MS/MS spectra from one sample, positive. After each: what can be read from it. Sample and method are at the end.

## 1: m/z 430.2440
81.070=3
84.082=6 "C5H10N+ tetrahydropyridinium (piperidine type)"
95.086=1
99.044=7 "C5H7O2+"
102.092=8 "C5H12NO+"
115.040=13 "C5H7O3+"
123.117=18 "C9H15+"
124.121=2
143.094=1
145.051=2
159.066=38 "C7H11O4+"
160.068=3
176.092=4 "C7H14NO4+"
202.109=4
216.124=100 "C10H18NO4+"
217.127=12
218.130=1
242.138=6
243.144=1
284.180=1
285.181=1
430.244=10 "precursor"
Call: Likely COC(=O)CCC(=O)OCCN1C(C)(C)CC(OC(=O)CCC(=O)OC)CC1(C)C (C21H35NO8, [M+H]+). Retention 203 s.
Structure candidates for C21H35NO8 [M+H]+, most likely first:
- COC(=O)CCC(=O)OCCN1C(C)(C)CC(OC(=O)CCC(=O)OC)CC1(C)C (0.78)
- other (0.22)

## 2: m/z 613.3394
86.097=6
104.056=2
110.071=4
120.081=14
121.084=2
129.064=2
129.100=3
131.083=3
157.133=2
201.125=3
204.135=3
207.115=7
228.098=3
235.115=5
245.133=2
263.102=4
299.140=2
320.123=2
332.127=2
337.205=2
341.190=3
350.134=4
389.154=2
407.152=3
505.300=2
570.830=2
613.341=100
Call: By mass alone: 120.081 C8H10N+, 110.071 C5H8N3+, 86.097 C5H12N+. Often a marker: 120.081 (phenylalanine immonium), 110.071 (histidine immonium), 86.097 (leucine or isoleucine immonium); isomers are possible. Retention 203 s.

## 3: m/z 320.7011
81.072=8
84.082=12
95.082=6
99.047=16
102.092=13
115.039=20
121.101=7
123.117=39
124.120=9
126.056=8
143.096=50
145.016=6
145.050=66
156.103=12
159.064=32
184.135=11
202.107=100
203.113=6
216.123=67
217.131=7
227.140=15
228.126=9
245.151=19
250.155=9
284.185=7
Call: By mass alone: 115.039 C5H7O3+, 102.092 C5H12NO+, 84.082 C5H10N+. Retention 204 s.

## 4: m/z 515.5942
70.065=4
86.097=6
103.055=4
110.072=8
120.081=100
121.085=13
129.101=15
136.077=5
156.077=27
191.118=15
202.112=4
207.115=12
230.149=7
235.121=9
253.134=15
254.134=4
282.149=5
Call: By mass alone: 156.077 C6H10N3O2+, 86.097 C5H12N+. Retention 204 s.

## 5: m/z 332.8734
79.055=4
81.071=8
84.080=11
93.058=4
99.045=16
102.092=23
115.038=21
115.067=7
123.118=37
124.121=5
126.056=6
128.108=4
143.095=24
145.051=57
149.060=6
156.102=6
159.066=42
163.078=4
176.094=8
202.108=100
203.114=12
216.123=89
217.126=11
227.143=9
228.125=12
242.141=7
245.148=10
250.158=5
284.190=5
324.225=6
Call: By mass alone: 126.056 C6H8NO2+, 123.118 C9H15+, 102.092 C5H12NO+, 99.045 C5H7O2+, 81.071 C6H9+. Retention 205 s.

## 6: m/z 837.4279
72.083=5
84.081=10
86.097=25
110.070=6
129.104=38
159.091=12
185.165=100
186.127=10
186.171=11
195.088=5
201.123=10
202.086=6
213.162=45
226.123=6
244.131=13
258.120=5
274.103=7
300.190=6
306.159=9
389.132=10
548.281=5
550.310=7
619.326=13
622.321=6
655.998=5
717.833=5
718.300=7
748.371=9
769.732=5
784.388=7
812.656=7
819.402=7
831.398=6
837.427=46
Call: By mass alone: 86.097 C5H12N+, 84.081 C5H10N+. Often a marker: 86.097 (leucine or isoleucine immonium); isomers are possible. Retention 205 s.

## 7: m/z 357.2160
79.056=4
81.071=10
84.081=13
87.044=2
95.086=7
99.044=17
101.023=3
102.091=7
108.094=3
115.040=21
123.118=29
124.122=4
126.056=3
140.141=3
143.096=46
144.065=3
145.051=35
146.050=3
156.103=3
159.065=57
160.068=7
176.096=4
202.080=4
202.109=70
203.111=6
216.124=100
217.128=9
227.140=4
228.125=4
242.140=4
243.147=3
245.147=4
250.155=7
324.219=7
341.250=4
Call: Probably not a sample metabolite as such: magnesium adduct ion, MgC17H34N2O2Cl+. Retention 206 s.

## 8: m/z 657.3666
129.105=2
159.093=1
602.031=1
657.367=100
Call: Ion formula C28H58NaO15+; adduct and structure open. This ion alone may not settle the call. Retention 207 s.

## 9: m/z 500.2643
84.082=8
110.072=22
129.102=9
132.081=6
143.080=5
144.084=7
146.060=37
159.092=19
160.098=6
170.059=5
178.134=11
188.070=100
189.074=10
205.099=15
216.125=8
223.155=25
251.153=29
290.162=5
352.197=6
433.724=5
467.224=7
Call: By mass alone: 159.092 C10H11N2+, 132.081 C9H10N+, 110.072 C5H8N3+, 84.082 C5H10N+. Often a marker: 159.092 (tryptophan immonium), 110.072 (histidine immonium); isomers are possible. Retention 208 s.

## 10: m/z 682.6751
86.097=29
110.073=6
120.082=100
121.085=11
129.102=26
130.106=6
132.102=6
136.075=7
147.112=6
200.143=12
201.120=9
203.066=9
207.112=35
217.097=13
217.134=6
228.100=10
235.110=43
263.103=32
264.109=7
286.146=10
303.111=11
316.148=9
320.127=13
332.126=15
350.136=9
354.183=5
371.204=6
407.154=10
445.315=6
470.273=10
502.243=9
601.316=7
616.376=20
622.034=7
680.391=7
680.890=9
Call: By mass alone: 132.102 C6H14NO2+, 120.082 C8H10N+, 86.097 C5H12N+. Often a marker: 120.082 (phenylalanine immonium), 86.097 (leucine or isoleucine immonium); isomers are possible. Retention 219 s.

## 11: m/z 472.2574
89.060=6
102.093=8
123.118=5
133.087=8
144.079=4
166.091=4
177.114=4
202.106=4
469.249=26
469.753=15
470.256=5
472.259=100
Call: By mass alone: 133.087 C6H13O3+, 102.093 C5H12NO+, 89.060 C4H9O2+. Often a marker: 133.087 (polyethylene glycol unit), 89.060 (polyethylene glycol unit); isomers are possible. Retention 226 s.

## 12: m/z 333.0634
156.013=7 "C6H6NO2S+"
156.077=10 "C6H10N3O2+"
202.103=4
207.057=4 "C8H12N2NaOS+"
214.921=4
246.107=4
331.206=7
333.064=100 "precursor"
Call: [M+Na]+ of C12H14N4O4S; best candidate, uncertain: Sulfadimethoxine, COc1cc(NS(=O)(=O)c2ccc(N)cc2)nc(OC)n1. Likely class: Benzene and substituted derivatives. A better scan would help confirm this. Retention 229 s.
Structure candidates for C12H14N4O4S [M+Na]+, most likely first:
- Sulfadimethoxine, COc1cc(NS(=O)(=O)c2ccc(N)cc2)nc(OC)n1 (0.61)
- Sulfadoxine, COc1ncnc(NS(=O)(=O)c2ccc(N)cc2)c1OC (0.11)
- sulphamoprine, COc1cc(OC)nc(NS(=O)(=O)c2ccc(N)cc2)n1 (0.03)
- other (0.25)

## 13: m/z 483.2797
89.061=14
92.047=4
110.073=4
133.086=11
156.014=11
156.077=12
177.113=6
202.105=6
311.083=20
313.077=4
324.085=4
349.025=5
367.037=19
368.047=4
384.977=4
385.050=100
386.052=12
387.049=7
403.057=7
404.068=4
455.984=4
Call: By mass alone: 156.077 C6H10N3O2+, 89.061 C4H9O2+. Retention 230 s.

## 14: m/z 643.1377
84.046=3
84.083=2
86.097=6 "C5H12N+"
110.071=7
120.082=4 "C8H10N+"
129.103=4 "C6H13N2O+"
155.072=3
159.078=3
166.061=3
173.093=2
333.063=100
334.067=16
335.058=2
337.102=2
602.026=15
603.029=4
Call: Best ion formula, uncertain: C24H28N8NaO8S2+. Retention 234 s.

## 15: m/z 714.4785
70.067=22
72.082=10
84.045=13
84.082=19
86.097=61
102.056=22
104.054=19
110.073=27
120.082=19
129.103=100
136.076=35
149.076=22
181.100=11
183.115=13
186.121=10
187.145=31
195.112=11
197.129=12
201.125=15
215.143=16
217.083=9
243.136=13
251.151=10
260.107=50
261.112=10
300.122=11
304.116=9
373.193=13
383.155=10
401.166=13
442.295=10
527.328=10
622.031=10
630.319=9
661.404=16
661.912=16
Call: By mass alone: 136.076 C8H10NO+, 129.103 C6H13N2O+, 120.082 C8H10N+, 102.056 C4H8NO2+, 86.097 C5H12N+, 84.082 C5H10N+, 84.045 C4H6NO+. Often a marker: 136.076 (tyrosine immonium), 120.082 (phenylalanine immonium), 86.097 (leucine or isoleucine immonium); isomers are possible. Retention 235 s.

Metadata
Organism or sample type: Mus musculus
MS platform: impact
Study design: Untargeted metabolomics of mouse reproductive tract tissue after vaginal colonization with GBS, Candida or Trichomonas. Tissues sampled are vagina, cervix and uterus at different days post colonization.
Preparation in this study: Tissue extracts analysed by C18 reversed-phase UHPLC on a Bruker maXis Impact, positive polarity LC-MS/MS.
Sample: method: C18 RP-UHPLC positive maXis Impact; material: cervix
